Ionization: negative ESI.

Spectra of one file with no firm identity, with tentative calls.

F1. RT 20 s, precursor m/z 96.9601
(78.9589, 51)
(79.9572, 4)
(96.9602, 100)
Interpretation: The ion is HO4S-. Possibly formed in the source.

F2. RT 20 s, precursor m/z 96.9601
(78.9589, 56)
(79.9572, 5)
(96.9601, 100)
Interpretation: The ion is HO4S-. Possibly formed in the source.

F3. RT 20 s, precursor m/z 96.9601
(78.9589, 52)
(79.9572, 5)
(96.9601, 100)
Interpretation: The ion is HO4S-. Possibly formed in the source.

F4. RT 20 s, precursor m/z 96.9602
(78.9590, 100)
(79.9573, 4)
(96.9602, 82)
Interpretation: The ion is HO4S-. Possibly formed in the source. Much of the strong signal is not assigned to this ion.

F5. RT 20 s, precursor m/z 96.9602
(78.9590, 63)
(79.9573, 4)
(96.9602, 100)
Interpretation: The ion is HO4S-. Possibly formed in the source.

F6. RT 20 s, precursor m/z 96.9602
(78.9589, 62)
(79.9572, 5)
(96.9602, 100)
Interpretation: The ion is HO4S-. Possibly formed in the source.

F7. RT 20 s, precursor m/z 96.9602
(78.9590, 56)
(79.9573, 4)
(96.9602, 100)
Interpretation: The ion is HO4S-. Possibly formed in the source.

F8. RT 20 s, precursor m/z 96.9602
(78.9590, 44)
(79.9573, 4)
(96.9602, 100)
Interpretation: The ion is HO4S-. Possibly formed in the source.

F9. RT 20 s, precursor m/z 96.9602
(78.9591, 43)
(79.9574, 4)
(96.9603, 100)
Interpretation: The ion is HO4S-. Possibly formed in the source.

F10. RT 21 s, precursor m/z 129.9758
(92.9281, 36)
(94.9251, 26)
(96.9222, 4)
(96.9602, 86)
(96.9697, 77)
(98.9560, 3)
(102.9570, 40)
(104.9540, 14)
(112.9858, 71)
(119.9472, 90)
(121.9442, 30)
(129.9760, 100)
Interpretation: Reads as inorganic or metal-containing ion. (p = 0.80)

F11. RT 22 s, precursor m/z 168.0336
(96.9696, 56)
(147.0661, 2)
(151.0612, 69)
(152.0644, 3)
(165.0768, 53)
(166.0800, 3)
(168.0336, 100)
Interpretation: Formula: undetermined. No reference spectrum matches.

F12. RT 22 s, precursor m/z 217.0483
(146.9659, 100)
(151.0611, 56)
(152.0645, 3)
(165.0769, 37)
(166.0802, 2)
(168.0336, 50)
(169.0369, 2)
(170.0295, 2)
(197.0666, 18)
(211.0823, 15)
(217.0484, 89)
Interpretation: Ion formula probably C6H14ClO6-. A better scan would help confirm this. Much of the strong signal is not assigned to this ion.

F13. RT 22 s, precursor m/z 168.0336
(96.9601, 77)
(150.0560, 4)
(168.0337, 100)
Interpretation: Ion C4H10NO4S-, likely [M-H]- of C4H11NO4S; structure open. (p = 0.99).
Fragment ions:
  96.9601 = HO4S- (loss of C4H9N)
  168.0337 = C4H10NO4S- (precursor)

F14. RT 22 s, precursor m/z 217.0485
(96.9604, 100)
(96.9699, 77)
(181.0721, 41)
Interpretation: Ion formula probably C6H14ClO6-. (p = 0.84).
Fragment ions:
  96.9699 = CH2ClO3-
  181.0721 = C6H13O6- (loss of HCl)

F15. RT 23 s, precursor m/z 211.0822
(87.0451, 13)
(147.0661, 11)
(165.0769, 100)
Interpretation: The ion is C7H15O7-. (p = 1.00).
Fragment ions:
  87.0451 = C4H7O2-
  147.0661 = C6H11O4- (loss of CH2O2 + H2O)
  165.0769 = C6H13O5- (loss of CH2O2)

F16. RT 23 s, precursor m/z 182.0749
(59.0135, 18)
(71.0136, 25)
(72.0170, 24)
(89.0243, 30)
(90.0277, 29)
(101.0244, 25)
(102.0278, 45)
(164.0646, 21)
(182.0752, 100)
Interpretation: The ion is C6H13O6-. What was isolated is the M+1 isotope of that ion.

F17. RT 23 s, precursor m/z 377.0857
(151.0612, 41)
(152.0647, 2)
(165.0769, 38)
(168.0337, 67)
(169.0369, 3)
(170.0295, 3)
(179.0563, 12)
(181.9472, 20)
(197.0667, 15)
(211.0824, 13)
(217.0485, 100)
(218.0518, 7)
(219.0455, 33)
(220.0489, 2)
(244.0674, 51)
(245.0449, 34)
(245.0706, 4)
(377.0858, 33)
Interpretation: By mass alone: 165.0769 C6H13O5-, 151.0612 C5H11O5-. Formula: undetermined. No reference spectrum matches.

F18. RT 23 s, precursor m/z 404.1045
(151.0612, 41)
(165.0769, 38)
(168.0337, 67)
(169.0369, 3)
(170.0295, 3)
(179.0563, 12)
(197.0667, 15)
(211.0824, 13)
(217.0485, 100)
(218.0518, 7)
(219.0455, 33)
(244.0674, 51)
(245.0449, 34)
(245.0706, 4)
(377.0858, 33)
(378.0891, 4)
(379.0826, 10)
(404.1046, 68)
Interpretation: By mass alone: 165.0769 C6H13O5-, 151.0612 C5H11O5-. Formula: undetermined. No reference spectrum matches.

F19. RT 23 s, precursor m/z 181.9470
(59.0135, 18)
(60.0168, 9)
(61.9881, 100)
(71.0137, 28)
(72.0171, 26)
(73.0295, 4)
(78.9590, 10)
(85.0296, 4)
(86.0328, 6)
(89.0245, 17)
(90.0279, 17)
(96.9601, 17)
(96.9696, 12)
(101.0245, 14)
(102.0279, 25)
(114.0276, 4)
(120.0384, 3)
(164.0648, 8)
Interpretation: Likely salt cluster ion: H2NO7PNa-. (p = 0.94)

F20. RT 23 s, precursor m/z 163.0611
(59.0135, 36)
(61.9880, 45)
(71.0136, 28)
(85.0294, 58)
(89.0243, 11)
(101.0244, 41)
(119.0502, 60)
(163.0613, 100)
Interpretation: The ion is C6H11O5-. (p = 1.00).
Fragment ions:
  59.0135 = C2H3O2-
  71.0136 = C3H3O2- (loss of C3H8O3)
  85.0294 = C4H5O2- (loss of C2H6O3)
  89.0243 = C3H5O3- (loss of C3H6O2)
  101.0244 = C4H5O3- (loss of C2H6O2)
  163.0613 = C6H11O5- (precursor)

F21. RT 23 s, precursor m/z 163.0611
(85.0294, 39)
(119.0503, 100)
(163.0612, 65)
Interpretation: The ion is C6H11O5-.

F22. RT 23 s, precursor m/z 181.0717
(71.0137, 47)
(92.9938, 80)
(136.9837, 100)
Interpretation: Ion formula probably C6H13O6-. Possibly formed in the source. Much of the strong signal is not assigned to this ion.

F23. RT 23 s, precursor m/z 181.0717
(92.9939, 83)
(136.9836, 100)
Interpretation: Ion formula probably C6H13O6-. A better scan would help confirm this. Much of the strong signal is not assigned to this ion.

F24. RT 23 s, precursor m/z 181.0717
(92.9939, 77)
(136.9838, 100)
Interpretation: Ion formula probably C6H13O6-. A better scan would help confirm this. Much of the strong signal is not assigned to this ion.

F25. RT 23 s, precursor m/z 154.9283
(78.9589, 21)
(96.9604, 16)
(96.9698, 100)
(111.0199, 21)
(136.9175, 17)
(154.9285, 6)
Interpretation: Reads as inorganic or metal-containing ion. (p = 0.80)
